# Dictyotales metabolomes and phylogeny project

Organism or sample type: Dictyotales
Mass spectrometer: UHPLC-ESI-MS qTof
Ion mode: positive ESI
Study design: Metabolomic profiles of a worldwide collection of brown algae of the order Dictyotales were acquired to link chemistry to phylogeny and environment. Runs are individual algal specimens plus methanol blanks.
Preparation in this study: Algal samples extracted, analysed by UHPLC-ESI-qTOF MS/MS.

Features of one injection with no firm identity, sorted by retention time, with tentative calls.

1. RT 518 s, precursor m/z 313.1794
abundant, >33%: 81.0696 [C6H9+]; 105.0693 [C8H9+]; 107.0867; 143.0866; 157.1011 [C12H13+]; 159.0801 [C11H11O+]; 161.0971; 171.1165 [C13H15+]; 173.0968 [C12H13O+]; 199.1125 [C14H15O+]
Interpretation: The ion is C20H25O3+. (p = 1.00)

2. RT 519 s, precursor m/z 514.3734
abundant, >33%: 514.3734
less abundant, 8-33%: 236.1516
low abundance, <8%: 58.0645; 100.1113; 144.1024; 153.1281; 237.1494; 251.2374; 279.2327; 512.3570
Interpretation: By mass alone: 153.1281 C10H17O+, 144.1024 C7H14NO2+, 100.1113 C6H14N+, 58.0645 C3H8N+.

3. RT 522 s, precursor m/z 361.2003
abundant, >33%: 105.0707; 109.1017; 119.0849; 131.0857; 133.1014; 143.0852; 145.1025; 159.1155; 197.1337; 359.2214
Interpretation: The ion is C21H29O5+.
